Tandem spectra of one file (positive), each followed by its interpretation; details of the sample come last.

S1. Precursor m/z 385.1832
top: m/z 123.0417 [C5H8NaO2+]
high: m/z 137.0572 [C6H10NaO2+] 197.0788 [C8H14NaO4+] 255.1204 [C11H20NaO5+] 385.1841 [precursor]
mid: m/z 95.0857 [C7H11+] 97.0648 [C6H9O+] 99.0441 [C5H7O2+] 109.0650 [C7H9O+] 111.0802 [C7H11O+] 113.0598 [C6H9O2+] 123.0805 [C8H11O+] 165.0529 [C7H10NaO3+] 177.0886 [C9H14NaO2+] 181.0840 [C8H14NaO3+] 183.0629 [C7H12NaO4+] 193.0840 [C9H14NaO3+] 195.0996 [C9H16NaO3+] 223.0950 [C10H16NaO4+] 237.1098 [C11H18NaO4+] 253.1053 [C11H18NaO5+] 311.1471 [C14H24NaO6+]
Interpretation: Tentative composition C17H30NaO8+. Confidence 0.62.

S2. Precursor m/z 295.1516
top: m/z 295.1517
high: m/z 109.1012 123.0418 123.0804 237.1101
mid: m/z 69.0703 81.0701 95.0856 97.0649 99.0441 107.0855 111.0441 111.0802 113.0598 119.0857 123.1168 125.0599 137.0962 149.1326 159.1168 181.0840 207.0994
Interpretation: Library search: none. Ranked ion formulas (unconfirmed): C14H24NaO5+ 0.16. Low-mass fragments fit 159.1168 C12H15+, 149.1326 C11H17+, 123.1168 C9H15+, 119.0857 C9H11+, 109.1012 C8H13+, 107.0855 C8H11+, 95.0856 C7H11+, 81.0701 C6H9+, 69.0703 C5H9+.

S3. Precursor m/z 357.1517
top: m/z 123.0418 [C5H8NaO2+] 209.0787 [C9H14NaO4+] 357.1528 [precursor]
high: m/z 97.0649 [C6H9O+] 101.0599 [C5H9O2+] 113.0597 [C6H9O2+] 137.0573 [C6H10NaO2+] 197.0787 [C8H14NaO4+] 283.1162 [C12H20NaO6+]
mid: m/z 99.0441 [C5H7O2+] 109.0651 [C7H9O+] 111.0441 [C6H7O2+] 121.0627 [C6H10NaO+] 123.0805 [C8H11O+] 169.0862 [C9H13O3+] 177.7894 183.0633 [C7H12NaO4+] 193.0832 [C9H14NaO3+] 221.9317 251.0896 [C11H16NaO5+] 265.1050 [C12H18NaO5+] 321.8888
Interpretation: Ion C15H26NaO8+, likely [M+Na]+ of C15H26O8; structure open. Confidence 0.81.

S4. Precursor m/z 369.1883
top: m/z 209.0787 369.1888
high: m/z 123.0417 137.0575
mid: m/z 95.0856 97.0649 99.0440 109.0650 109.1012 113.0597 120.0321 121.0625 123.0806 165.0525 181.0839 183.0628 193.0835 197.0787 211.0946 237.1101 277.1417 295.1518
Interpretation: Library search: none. Ranked ion formulas (unconfirmed): C17H30NaO7+ 0.20. Low-mass fragments fit 109.1012 C8H13+, 109.0650 C7H9O+, 95.0856 C7H11+.

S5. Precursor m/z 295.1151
top: m/z 295.1155 [precursor]
mid: m/z 69.0703 [C5H9+] 81.0700 [C6H9+] 83.0857 [C6H11+] 95.0857 [C7H11+] 97.0649 [C6H9O+] 99.0441 [C5H7O2+] 107.0856 [C8H11+] 109.0649 [C7H9O+] 109.1013 [C8H13+] 121.1012 [C9H13+] 123.0418 [C5H8NaO2+] 123.0805 [C8H11O+] 123.1170 [C9H15+] 125.0963 [C8H13O+] 133.1012 [C10H13+] 137.0963 [C9H13O+] 149.1327 [C11H17+] 181.0841 [C8H14NaO3+] 207.0995 [C10H16NaO3+] 235.1312 237.1100 [C11H18NaO4+]
Interpretation: Tentative composition C13H20NaO6+. Confidence 0.76.

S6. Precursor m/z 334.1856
top: m/z 97.0649 [C6H9O+]
high: m/z 99.0441 [C5H7O2+] 101.0598 [C5H9O2+] 109.0649 [C7H9O+] 113.0598 [C6H9O2+] 115.0754 [C6H11O2+] 169.0860 [C9H13O3+]
mid: m/z 57.0340 [C3H5O+] 59.0496 [C3H7O+] 69.0702 [C5H9+] 79.0545 [C6H7+] 81.0701 [C6H9+] 85.0650 [C5H9O+] 95.0856 [C7H11+] 111.0442 [C6H7O2+] 111.0805 [C7H11O+] 121.1013 [C9H13+] 123.0806 [C8H11O+] 125.0597 [C7H9O2+] 131.0703 [C6H11O3+] 137.0963 [C9H13O+] 139.0754 [C8H11O2+]
Interpretation: Ion C15H28NO7+, likely [M+NH4]+ of C15H24O7; structure open. Confidence 0.90.
Structure candidates for C15H24O7 [M+NH4]+, most likely first: CC1(C)OCC(C2OC(C)(C)OC2C2OC(C)(C)OC2=O)O1: 11%; other: 89%

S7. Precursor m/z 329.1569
top: m/z 329.1573 [precursor]
high: m/z 123.0417 [C5H8NaO2+] 183.0629 [C7H12NaO4+] 255.1207 [C11H20NaO5+]
mid: m/z 80.0234 95.0467 [C4H8NaO+] 97.0648 [C6H9O+] 99.0440 [C5H7O2+] 113.0597 [C6H9O2+] 125.0209 [C4H6NaO3+] 137.0576 [C6H10NaO2+] 138.0651 181.0836 [C8H14NaO3+] 197.0784 [C8H14NaO4+]
low: m/z 81.0701 [C6H9+] 109.0650 [C7H9O+] 111.0441 [C6H7O2+] 111.0806 [C7H11O+] 121.0625 [C6H10NaO+] 123.0804 [C8H11O+] 125.0596 [C7H9O2+] 165.0523 [C7H10NaO3+]
Interpretation: Ion C14H26NaO7+, likely [M+Na]+ of C14H26O7; structure open. Confidence 0.80.

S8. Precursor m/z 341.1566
top: m/z 341.1573 [precursor]
high: m/z 97.0648 [C6H9O+] 123.0415 [C5H8NaO2+] 183.0628 [C7H12NaO4+] 209.0788 [C9H14NaO4+]
mid: m/z 69.0702 [C5H9+] 95.0857 [C7H11+] 99.0441 [C5H7O2+] 101.0596 [C5H9O2+] 109.0649 [C7H9O+] 109.1014 [C8H13+] 111.0440 [C6H7O2+] 111.0808 [C7H11O+] 113.0598 [C6H9O2+] 121.1012 [C9H13+] 123.0806 [C8H11O+] 137.0572 [C6H10NaO2+] 137.0963 [C9H13O+] 181.0837 [C8H14NaO3+] 193.0839 [C9H14NaO3+] 211.0944 [C9H16NaO4+] 267.1211 [C12H20NaO5+]
Interpretation: Ion C15H26NaO7+, likely [M+Na]+ of C15H26O7; structure open. Confidence 0.75.

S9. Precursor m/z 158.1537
top: m/z 158.1541 [precursor]
high: m/z 102.0914 [C5H12NO+]
mid: m/z 57.0704 [C4H9+] 116.9620 128.0705 134.9726
low: m/z 75.9357 76.9333 93.1181 93.9459 98.0603 98.9755 99.0441 99.0804 [C6H11O+] 100.0473 112.0757 116.9859 117.9595 124.0463 134.9964 135.9700 150.1969
Interpretation: Ion C9H20NO+, likely [M+H]+ of C9H19NO; structure open. Confidence 0.87.
Structure candidates for C9H19NO [M+H]+, most likely first: N,N-dibutylformamide, CCCCN(C=O)CCCC: 18%; N-(2-methylpropyl)pentanamide, CCCCC(=O)NCC(C)C: 5%; other: 77%

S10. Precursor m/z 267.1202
top: m/z 267.1207 [precursor]
high: m/z 123.0804 [C8H11O+] 169.0860 [C9H13O3+] 209.0786 [C9H14NaO4+]
mid: m/z 69.0703 [C5H9+] 81.0701 [C6H9+] 83.0857 [C6H11+] 95.0855 [C7H11+] 97.0647 [C6H9O+] 107.0855 [C8H11+] 109.0648 [C7H9O+] 109.1013 [C8H13+] 113.0597 [C6H9O2+] 119.0856 [C9H11+] 121.1012 [C9H13+] 123.0416 [C5H8NaO2+] 135.0804 [C9H11O+] 137.0963 [C9H13O+] 161.1325 163.1118 [C11H15O+] 179.1043 [C9H16NaO2+] 209.1173 [C12H17O3+]
Interpretation: Ion C12H20NaO5+, likely [M+Na]+ of C12H20O5; structure open. Confidence 0.80.

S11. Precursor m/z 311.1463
top: m/z 311.1467 [precursor]
high: m/z 69.0702 [C5H9+] 95.0857 [C7H11+] 97.0648 [C6H9O+] 109.1013 [C8H13+] 123.0417 [C5H8NaO2+] 123.0804 [C8H11O+] 181.0838 [C8H14NaO3+] 237.1096 [C11H18NaO4+]
mid: m/z 81.0701 [C6H9+] 83.0857 [C6H11+] 99.0441 [C5H7O2+] 107.0857 [C8H11+] 113.0598 [C6H9O2+] 121.1013 [C9H13+] 123.1169 [C9H15+] 125.0964 [C8H13O+] 137.0961 [C9H13O+] 151.1483 [C11H19+] 193.0836 [C9H14NaO3+] 223.0947 [C10H16NaO4+] 253.1055 [C11H18NaO5+]
Interpretation: Tentative composition C14H24NaO6+. Confidence 0.71.

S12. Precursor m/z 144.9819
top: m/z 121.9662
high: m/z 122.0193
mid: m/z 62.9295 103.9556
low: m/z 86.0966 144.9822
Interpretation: Likely inorganic or metal-containing ion. Confidence 0.80.

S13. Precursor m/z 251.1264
top: m/z 251.1260
high: m/z 121.1012 123.0805 125.0598
mid: m/z 83.0494 97.0650 107.0857 109.0649 109.1012 111.0442 113.0598 145.1011 149.0964 151.0757 159.1169 167.1068 175.1120 193.0838 193.1225 205.1225 209.1173 233.1179
Interpretation: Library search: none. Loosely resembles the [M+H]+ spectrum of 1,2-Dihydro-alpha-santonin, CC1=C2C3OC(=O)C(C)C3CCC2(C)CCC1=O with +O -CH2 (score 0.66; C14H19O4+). Ranked ion formulas (unconfirmed): C14H19O4+ 0.85. If right, neutral C14H18O4, [M+H]+. Assuming C14H19O4+: peaks explained: 233.1179 C14H17O3+, 209.1173 C12H17O3+, 205.1225 C13H17O2+, 193.1225 C12H17O2+, 175.1120 C12H15O+, 167.1068 C10H15O2+, 159.1169 C12H15+, 151.0757 C9H11O2+, 149.0964 C10H13O+, 145.1011 C11H13+, 125.0598 C7H9O2+, 123.0805 C8H11O+, 121.1012 C9H13+, 113.0598 C6H9O2+, 111.0442 C6H7O2+, 109.1012 C8H13+, 109.0649 C7H9O+, 107.0857 C8H11+, 97.0650 C6H9O+, 83.0494 C5H7O+. Precursor loses C2H2O to 209.1173, CH2O2 to 205.1225.

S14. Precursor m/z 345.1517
top: m/z 123.0417 [C5H8NaO2+]
high: m/z 137.0573 [C6H10NaO2+] 197.0788 [C8H14NaO4+] 271.1151 [C11H20NaO6+] 345.1527 [precursor]
mid: m/z 57.0340 [C3H5O+] 69.0702 [C5H9+] 74.0968 89.0597 [C4H9O2+] 97.0649 [C6H9O+] 99.0441 [C5H7O2+] 101.0598 [C5H9O2+] 109.0651 [C7H9O+] 109.1013 [C8H13+] 113.0598 [C6H9O2+] 121.1009 [C9H13+] 123.0802 [C8H11O+] 165.0525 [C7H10NaO3+] 179.0687 [C8H12NaO3+] 255.1210 [C11H20NaO5+] 271.0942 316.0497
Interpretation: Tentative composition C14H26NaO8+. Confidence 0.71.

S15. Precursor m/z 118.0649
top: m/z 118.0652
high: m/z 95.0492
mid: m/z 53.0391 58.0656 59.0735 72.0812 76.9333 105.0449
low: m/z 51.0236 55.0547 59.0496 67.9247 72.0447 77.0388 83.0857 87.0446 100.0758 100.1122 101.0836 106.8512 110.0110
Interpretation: Ion formula C8H8N+; adduct and structure open.

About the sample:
Instrument: Q Exactive
Preparation in this study: Chemical standards in plate wells, 5 uL injection, Q Exactive, positive mode data-dependent MS/MS with an Xcalibur instrument method.
Material: chemical standard
Method: Q Exactive, positive mode
Run type: standard
Data set: MSMS-Chooser Methods - Q Exactive
